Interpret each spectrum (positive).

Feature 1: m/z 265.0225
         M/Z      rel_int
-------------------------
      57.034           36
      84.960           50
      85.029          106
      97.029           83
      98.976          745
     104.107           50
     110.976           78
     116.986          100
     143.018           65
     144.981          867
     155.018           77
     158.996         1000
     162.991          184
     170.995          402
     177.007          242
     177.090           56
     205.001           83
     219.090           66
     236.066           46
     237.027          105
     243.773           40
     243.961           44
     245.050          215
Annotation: Probably not a sample metabolite as such: calcium adduct ion, CaC7H13O8+. (p = 0.68). tR 85 s.

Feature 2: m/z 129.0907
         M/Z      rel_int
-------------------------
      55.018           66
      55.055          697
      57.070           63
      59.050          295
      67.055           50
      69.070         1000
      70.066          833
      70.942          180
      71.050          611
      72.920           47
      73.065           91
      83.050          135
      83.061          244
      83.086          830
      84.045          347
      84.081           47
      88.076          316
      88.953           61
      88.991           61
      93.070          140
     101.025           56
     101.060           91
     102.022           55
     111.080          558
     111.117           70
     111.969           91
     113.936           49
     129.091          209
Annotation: Precursor loses H2O to 111.080, 2 H2O to 93.070, CH2O2 to 83.086, C2H4O2 to 69.070. Low-mass fragments fit 111.080 C7H11O+, 101.060 C5H9O2+, 88.076 C4H10NO+, 84.045 C4H6NO+, 83.086 C6H11+, 83.061 C4H7N2+, 83.050 C5H7O+, 73.065 C4H9O+, 71.050 C4H7O+, 70.066 C4H8N+, 69.070 C5H9+, 67.055 C5H7+, 59.050 C3H7O+, 57.070 C4H9+, 55.055 C4H7+, 55.018 C3H3O+. tR 85 s.

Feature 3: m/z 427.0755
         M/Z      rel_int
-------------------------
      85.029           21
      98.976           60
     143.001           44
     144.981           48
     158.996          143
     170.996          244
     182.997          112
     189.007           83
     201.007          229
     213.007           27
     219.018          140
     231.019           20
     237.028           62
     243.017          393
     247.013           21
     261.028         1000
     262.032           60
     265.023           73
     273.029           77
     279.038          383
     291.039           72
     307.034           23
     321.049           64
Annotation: Reads as metal adduct ion. (p = 0.58). tR 86 s.

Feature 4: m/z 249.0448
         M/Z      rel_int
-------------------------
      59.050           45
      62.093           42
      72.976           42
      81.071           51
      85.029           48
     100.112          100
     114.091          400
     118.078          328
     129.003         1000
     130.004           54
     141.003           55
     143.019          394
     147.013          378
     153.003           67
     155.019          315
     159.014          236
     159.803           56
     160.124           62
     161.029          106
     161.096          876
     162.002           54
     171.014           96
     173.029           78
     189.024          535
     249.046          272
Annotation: Precursor loses C2H4O2 to 189.024. Low-mass fragments fit 81.071 C6H9+. tR 88 s.

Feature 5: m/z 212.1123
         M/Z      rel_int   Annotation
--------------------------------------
      69.034           62     C4H5O+
      73.029           30
      81.034         1000     C5H5O+
      81.071           52      C6H9+
      85.029          118    C4H5O2+
      89.060           57    C4H9O2+
      95.086           77
      97.029           56    C5H5O2+
      98.976           32
      99.044           99    C5H7O2+
     105.034           81     C7H5O+
     107.086           29
     109.029          518    C6H5O2+
     109.101           25
     121.101           52
     127.039          142 C6H7O3+ loss of CH11NO3
     133.086           48 C6H13O3+ loss of CH5NO3
     135.117           61
     140.023           28
     146.023           27
     149.060           76
     158.996           30
     161.028           33
     170.996          106
     177.164           34
     189.007           27
     195.087           33
     195.123           30
Annotation: [M+NH4]+ of C7H14O6; probably Quebrachitol, COC1C(O)C(O)C(O)C(O)C1O or a near isomer. Class: Organooxygen compounds. (p = 0.74). tR 88 s.
Ranked candidates for C7H14O6 [M+NH4]+: Quebrachitol, COC1C(O)C(O)C(O)C(O)C1O: 0.41; not listed: 0.59

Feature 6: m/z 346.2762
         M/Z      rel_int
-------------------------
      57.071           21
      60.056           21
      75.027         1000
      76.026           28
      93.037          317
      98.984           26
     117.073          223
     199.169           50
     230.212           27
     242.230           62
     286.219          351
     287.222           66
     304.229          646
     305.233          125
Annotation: Precursor loses C3H6 to 304.229. Formula candidates: C19H40NO2S+ 0.26. tR 89 s.

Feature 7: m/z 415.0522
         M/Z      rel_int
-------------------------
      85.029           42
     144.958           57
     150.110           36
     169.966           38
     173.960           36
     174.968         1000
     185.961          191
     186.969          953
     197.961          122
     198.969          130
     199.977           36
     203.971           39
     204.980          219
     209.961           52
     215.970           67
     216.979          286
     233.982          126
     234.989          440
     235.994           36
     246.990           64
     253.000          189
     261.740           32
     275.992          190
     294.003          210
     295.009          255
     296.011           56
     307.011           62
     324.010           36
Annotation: Reads as inorganic or metal-containing ion. (p = 0.80). tR 89 s.

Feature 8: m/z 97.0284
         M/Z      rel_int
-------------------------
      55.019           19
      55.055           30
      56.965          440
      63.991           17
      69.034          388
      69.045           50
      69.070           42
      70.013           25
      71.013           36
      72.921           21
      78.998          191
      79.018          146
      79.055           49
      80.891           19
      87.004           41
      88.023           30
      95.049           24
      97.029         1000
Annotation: Best ion formula, uncertain: C5H5O2+. tR 90 s.

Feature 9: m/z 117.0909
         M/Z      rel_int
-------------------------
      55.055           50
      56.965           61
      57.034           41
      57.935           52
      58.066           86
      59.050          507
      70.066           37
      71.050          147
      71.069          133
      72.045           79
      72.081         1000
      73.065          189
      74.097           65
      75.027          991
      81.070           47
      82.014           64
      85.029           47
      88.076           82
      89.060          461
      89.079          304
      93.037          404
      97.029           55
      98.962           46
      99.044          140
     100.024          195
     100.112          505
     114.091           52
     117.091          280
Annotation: Best ion formula, uncertain: C6H13O2+. Some main peaks are unassigned, so the spectrum may be mixed. tR 91 s.

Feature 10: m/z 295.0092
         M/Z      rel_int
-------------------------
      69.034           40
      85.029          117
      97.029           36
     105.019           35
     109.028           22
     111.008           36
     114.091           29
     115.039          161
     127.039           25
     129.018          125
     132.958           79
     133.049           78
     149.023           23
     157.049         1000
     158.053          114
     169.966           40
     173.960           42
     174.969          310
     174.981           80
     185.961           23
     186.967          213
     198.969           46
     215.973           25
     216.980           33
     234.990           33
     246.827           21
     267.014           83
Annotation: Low-mass fragments fit 85.029 C4H5O2+. tR 92 s.

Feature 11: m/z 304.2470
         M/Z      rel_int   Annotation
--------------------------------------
      69.070          763      C5H9+
      75.027           70
      81.034           22
      83.086           24
      85.029           25
     109.029           24
     111.117         1000     C8H15+
     112.120           67
     113.060           47    C6H9O2+
     199.169           24
     286.220          186
     287.221           26
Annotation: [M+NH4]+ of C16H30O4, probably 2,2,4-Trimethyl-1,3-pentadienol diisobutyrate, CC(C)C(=O)OCC(C)(C)C(OC(=O)C(C)C)C(C)C. Class: Carboxylic acids and derivatives. (p = 0.88). tR 92 s.
Ranked candidates for C16H30O4 [M+NH4]+: 2,2,4-Trimethyl-1,3-pentadienol diisobutyrate, CC(C)C(=O)OCC(C)(C)C(OC(=O)C(C)C)C(C)C: 0.88; not listed: 0.12

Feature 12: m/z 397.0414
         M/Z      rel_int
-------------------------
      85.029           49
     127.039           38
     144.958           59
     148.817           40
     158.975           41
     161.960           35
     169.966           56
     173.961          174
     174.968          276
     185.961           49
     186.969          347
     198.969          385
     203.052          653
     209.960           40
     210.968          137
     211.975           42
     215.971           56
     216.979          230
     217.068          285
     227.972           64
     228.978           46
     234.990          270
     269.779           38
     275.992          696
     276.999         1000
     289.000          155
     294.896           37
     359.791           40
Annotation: Precursor loses C6H10O5 to 234.990, C6H12O6 to 216.979. tR 93 s.

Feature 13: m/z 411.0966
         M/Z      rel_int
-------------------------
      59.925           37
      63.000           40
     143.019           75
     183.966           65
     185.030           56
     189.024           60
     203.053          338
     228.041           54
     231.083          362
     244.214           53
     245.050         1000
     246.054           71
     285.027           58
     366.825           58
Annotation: Formula candidates: C19H18F3N2O3S+ 0.44; C16H19N4O7S+ 0.14. tR 93 s.

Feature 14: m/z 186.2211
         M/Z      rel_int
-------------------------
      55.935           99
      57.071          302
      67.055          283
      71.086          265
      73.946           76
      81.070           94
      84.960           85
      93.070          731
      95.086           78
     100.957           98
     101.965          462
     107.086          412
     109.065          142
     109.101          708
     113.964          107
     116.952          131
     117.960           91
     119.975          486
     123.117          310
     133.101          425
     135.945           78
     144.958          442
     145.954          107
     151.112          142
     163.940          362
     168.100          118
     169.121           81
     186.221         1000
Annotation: Best ion formula, uncertain: C12H28N+. Some main peaks are unassigned, so the spectrum may be mixed. tR 93 s.

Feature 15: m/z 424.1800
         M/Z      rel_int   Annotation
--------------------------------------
      73.876           21
      85.029           28
     137.059           48    C8H9O2+
     148.822           23
     149.060          138    C9H9O2+
     155.070          105   C8H11O3+
     159.044           28
     167.070         1000   C9H11O3+
     168.073           47
     177.054          804   C10H9O3+
     182.777           22
     195.065           27
     209.080          709  C11H13O4+
     210.085           37
     225.019           26
     227.091          446  C11H15O5+
     231.084           39
     254.119           25
     275.283           31
     398.181           27
Annotation: Tentatively COc1cc(C(O)C(CO)OC2OC(CO)C(O)C(O)C2O)cc(OC)c1O or a related isomer (C17H26O11, [M+NH4]+). (p = 0.51). tR 94 s.
Ranked candidates for C17H26O11 [M+NH4]+: COc1cc(C(O)C(O)CO)cc(OC)c1OC1OC(CO)C(O)C(O)C1O: 0.15; COc1cc(C(O)C(CO)OC2OC(CO)C(O)C(O)C2O)cc(OC)c1O: 0.13; COc1cc(C(OC2OC(CO)C(O)C(O)C2O)C(O)CO)cc(OC)c1O: 0.12; COc1cc(C(O)C(O)COC2OC(CO)C(O)C(O)C2O)cc(OC)c1O: 0.03; not listed: 0.57

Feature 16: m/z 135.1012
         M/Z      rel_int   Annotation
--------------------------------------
      59.050           33
      71.049           23
      73.065         1000 C4H9O+ loss of C2H6O2
      74.069           34
      89.060          216 C4H9O2+ loss of C2H6O
     107.049           28
     117.091           24
Annotation: [M+H]+ of C6H14O3, probably 2-(2-Ethoxyethoxy)ethanol, CCOCCOCCO. Class: Organooxygen compounds. (p = 0.80). tR 96 s.
Ranked candidates for C6H14O3 [M+H]+: 2-(2-Ethoxyethoxy)ethanol, CCOCCOCCO: 0.80; not listed: 0.20

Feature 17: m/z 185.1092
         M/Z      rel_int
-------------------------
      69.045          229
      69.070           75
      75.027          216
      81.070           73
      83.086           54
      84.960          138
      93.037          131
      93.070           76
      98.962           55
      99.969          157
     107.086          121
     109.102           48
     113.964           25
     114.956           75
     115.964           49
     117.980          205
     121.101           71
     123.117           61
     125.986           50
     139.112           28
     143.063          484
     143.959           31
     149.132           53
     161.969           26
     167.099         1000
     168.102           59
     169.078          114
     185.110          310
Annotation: Precursor loses H2O to 167.099, C3H6 to 143.063. Low-mass fragments fit 149.132 C11H17+, 123.117 C9H15+, 121.101 C9H13+, 107.086 C8H11+, 93.070 C7H9+, 83.086 C6H11+, 81.070 C6H9+, 69.070 C5H9+. tR 96 s.

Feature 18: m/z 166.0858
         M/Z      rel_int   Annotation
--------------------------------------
      59.050           87     C3H7O+
      73.065          250 C4H9O+ loss of C5H3NO
      84.960          503
      87.045           50 C4H7O2+ loss of C5H5N
      93.070           33
     102.971           41
     103.055           38
     105.034           39
     107.049           65 C7H7O+ loss of C2H5NO
     107.086           49 C8H11+ loss of CHNO2
     111.021           70
     120.081         1000 C8H10N+ phenylalanine immonium
     121.084           54
     148.112          142
     149.023          256
     149.045           58
     149.059           28
     149.116           37
     166.086          115  precursor
Annotation: [M+H]+ of C9H11NO2, probably Phenylalanine, NC(Cc1ccccc1)C(=O)O. (p = 0.86). tR 97 s.
Ranked candidates for C9H11NO2 [M+H]+: Phenylalanine, NC(Cc1ccccc1)C(=O)O: 0.86; not listed: 0.14

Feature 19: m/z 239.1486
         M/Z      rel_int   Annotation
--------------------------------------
      57.071           22
      59.050          380     C3H7O+
      63.093           22
      69.034           51     C4H5O+
      73.029           43    C3H5O2+
      81.034           53     C5H5O+
      85.029          126    C4H5O2+
      89.060          502    C4H9O2+
      91.054           51      C7H7+
      95.086           27
      97.029          130    C5H5O2+
     103.076          123   C5H11O2+
     104.942           21
     105.034         1000     C7H5O+
     109.029           96    C6H5O2+
     127.039          122    C6H7O3+
     133.086          141   C6H13O3+
     144.082           25
     149.023           52
     163.075          700
     174.970           37
     186.969           57
     187.060          149
     195.124           29
     198.969           32
     205.071          114
     231.897           29
Annotation: [M+H]+ of C10H22O6; best candidate, uncertain: pentaethylene glycol, OCCOCCOCCOCCOCCO. (p = 0.51). tR 97 s.
Ranked candidates for C10H22O6 [M+H]+: pentaethylene glycol, OCCOCCOCCOCCOCCO: 0.51; not listed: 0.49

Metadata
Organisms in the study include: Bacteria, Fungi
Mass spectrometer: Q Exactive Plus
Run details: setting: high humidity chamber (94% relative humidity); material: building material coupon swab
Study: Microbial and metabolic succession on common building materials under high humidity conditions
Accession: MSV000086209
